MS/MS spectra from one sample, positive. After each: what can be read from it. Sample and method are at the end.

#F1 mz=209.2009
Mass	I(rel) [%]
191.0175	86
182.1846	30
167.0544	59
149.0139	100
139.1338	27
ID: Likely siloxane background ion. This scan alone may not settle the call. Confidence 0.86. tR 1832 s.

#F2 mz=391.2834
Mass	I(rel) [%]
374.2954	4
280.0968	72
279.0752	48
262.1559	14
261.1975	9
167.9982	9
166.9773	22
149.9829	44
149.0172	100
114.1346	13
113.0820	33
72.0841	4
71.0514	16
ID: Best ion formula, uncertain: C24H39O4+. This scan alone may not settle the call. Some main peaks are unassigned, so the spectrum may be mixed. tR 1872 s.

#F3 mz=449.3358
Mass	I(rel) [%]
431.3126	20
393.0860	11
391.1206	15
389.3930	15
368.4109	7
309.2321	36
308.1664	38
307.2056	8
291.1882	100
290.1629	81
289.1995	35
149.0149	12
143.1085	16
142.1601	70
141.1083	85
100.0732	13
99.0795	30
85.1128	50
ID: Best ion formula, uncertain: C26H45N2O4+. This scan alone may not settle the call. tR 1845 s.

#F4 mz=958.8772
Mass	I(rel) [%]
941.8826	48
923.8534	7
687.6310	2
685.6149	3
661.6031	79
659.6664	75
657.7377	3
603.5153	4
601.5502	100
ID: Best ion formula, uncertain: C61H116NO6+. tR 1758 s.

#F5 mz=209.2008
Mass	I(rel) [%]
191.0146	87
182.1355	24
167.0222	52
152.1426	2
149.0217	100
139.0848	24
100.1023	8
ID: Composition C13H25N2+; not identified further. This scan alone may not settle the call. Some main peaks are unassigned, so the spectrum may be mixed. tR 1727 s.

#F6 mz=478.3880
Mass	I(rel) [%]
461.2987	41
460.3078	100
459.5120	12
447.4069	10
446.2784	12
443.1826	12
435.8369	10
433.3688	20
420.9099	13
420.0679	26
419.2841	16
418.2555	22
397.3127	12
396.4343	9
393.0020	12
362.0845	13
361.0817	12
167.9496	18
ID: Best ion formula, uncertain: C29H52NO4+. Some main peaks are unassigned, so the spectrum may be mixed. tR 1852 s.

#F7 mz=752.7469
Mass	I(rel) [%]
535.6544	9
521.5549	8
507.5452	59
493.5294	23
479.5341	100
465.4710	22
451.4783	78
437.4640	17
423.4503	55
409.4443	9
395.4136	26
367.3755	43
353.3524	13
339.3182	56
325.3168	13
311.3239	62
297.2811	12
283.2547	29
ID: Best ion formula, uncertain: C48H98NO4+. Some main peaks are unassigned, so the spectrum may be mixed. tR 1738 s.

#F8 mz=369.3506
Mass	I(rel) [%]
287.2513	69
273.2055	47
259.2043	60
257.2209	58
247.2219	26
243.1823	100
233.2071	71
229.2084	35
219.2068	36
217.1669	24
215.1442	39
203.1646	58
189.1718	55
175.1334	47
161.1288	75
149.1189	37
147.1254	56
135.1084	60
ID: Best ion formula, uncertain: C27H45+. This scan alone may not settle the call. Some main peaks are unassigned, so the spectrum may be mixed. tR 1723 s.

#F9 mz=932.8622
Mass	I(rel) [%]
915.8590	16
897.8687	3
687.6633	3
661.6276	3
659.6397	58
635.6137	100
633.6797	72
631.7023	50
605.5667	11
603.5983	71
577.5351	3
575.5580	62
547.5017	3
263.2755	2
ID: Best ion formula, uncertain: C59H114NO6+. tR 1757 s.

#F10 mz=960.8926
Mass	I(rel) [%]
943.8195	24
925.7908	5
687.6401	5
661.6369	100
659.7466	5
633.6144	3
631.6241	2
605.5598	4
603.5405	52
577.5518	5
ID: Composition C61H118NO6+; not identified further. Class: Glycerolipids. This scan alone may not settle the call. Confidence 0.98. tR 1796 s.

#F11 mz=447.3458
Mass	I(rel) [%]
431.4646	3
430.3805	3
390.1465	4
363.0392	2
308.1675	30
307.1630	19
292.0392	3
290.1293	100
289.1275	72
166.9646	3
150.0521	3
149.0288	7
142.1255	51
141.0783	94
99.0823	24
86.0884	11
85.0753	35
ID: Best ion formula, uncertain: C28H47O4+. This scan alone may not settle the call. Some main peaks are unassigned, so the spectrum may be mixed. tR 1850 s.

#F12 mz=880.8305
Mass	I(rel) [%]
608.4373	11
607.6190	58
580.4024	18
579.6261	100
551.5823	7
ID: Composition C55H110NO6+; not identified further. This scan alone may not settle the call. tR 1753 s.

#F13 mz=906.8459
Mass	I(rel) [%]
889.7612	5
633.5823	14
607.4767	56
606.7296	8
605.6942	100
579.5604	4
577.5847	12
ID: Best ion formula, uncertain: C57H112NO6+. tR 1751 s.
Peaks:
- 605.6942 C43H89+
- 633.5823 C41H77O4+

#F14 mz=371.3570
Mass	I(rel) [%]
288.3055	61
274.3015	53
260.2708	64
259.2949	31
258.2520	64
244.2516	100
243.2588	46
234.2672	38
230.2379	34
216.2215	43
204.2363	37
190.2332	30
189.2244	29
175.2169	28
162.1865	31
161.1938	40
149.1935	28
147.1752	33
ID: Best ion formula, uncertain: C27H45+. The selected precursor is its M+2 isotope peak. tR 1742 s.

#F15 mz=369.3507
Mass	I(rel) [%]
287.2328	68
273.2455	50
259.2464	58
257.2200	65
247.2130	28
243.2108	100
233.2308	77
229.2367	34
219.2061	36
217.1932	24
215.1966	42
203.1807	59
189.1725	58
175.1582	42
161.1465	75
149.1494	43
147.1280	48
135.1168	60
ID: Best ion formula, uncertain: C27H45+. Some main peaks are unassigned, so the spectrum may be mixed. tR 1803 s.

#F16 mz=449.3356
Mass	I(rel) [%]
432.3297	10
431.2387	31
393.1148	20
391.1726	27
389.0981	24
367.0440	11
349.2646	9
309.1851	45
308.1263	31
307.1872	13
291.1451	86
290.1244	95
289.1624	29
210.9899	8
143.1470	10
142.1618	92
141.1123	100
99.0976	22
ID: Best ion formula, uncertain: C26H45N2O4+. This scan alone may not settle the call. Some main peaks are unassigned, so the spectrum may be mixed. tR 1871 s.

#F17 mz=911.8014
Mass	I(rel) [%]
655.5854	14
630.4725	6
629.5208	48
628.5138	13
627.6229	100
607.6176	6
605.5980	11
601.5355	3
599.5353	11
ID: Composition C57H108NaO6+; not identified further. This scan alone may not settle the call. tR 1752 s.

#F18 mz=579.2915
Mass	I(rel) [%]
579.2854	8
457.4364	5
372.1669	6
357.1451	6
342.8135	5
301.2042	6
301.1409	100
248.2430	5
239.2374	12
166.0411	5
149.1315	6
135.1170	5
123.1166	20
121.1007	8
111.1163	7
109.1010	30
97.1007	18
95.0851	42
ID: Best ion formula, uncertain: C32H44NaO8+. Confidence 0.59. tR 1824 s.
Peaks:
- 95.0851 C7H11+
- 97.1007 C7H13+
- 109.1010 C8H13+
- 111.1163 C8H15+
- 121.1007 C9H13+
- 123.1166 C9H15+
- 135.1170 C10H15+
- 149.1315 C11H17+
- 239.2374 C16H31O+
- 301.1409 C16H22NaO4+
- 357.1451 C22H22NaO3+

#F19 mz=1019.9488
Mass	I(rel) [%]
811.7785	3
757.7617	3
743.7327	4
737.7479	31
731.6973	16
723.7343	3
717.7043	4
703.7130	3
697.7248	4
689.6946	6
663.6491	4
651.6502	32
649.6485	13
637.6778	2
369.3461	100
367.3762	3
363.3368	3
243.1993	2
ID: Best ion formula, uncertain: C72H123O2+. This scan alone may not settle the call. Some main peaks are unassigned, so the spectrum may be mixed. tR 1743 s.

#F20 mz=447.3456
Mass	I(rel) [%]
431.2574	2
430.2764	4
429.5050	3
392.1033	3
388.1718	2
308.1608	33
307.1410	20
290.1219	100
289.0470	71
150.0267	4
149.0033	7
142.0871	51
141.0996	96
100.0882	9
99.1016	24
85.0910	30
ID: Best ion formula, uncertain: C28H47O4+. This scan alone may not settle the call. Some main peaks are unassigned, so the spectrum may be mixed. tR 1823 s.

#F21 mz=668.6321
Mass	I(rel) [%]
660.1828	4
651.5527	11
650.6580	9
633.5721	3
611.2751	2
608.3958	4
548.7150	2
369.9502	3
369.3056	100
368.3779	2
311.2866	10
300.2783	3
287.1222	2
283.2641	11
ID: Composition C45H82NO2+; not identified further. This scan alone may not settle the call. tR 1739 s.

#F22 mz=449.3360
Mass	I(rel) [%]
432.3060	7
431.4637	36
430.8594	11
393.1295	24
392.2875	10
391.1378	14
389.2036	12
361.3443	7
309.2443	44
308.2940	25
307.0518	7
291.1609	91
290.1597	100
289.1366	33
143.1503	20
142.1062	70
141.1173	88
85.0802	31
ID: Best ion formula, uncertain: C26H45N2O4+. This scan alone may not settle the call. tR 1762 s.

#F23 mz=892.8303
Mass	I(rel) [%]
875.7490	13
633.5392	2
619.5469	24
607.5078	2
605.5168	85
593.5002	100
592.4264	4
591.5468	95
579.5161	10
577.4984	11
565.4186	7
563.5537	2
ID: Best ion formula, uncertain: C56H110NO6+. tR 1727 s.

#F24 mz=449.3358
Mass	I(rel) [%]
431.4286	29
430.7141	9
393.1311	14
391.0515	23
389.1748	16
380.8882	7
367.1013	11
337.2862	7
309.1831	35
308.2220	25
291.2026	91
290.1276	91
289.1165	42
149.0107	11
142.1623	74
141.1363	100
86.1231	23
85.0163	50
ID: Best ion formula, uncertain: C26H45N2O4+. This scan alone may not settle the call. Some main peaks are unassigned, so the spectrum may be mixed. tR 1784 s.

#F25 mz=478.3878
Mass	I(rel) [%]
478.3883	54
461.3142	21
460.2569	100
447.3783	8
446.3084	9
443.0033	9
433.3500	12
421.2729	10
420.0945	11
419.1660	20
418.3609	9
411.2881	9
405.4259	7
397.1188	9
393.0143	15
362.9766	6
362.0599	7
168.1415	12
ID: Best ion formula, uncertain: C29H52NO4+. This scan alone may not settle the call. Some main peaks are unassigned, so the spectrum may be mixed. tR 1826 s.

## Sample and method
Species: Homo sapiens
Method: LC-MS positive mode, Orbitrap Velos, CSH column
Extract: modified Folch chloroform/methanol
Material: plasma
Project: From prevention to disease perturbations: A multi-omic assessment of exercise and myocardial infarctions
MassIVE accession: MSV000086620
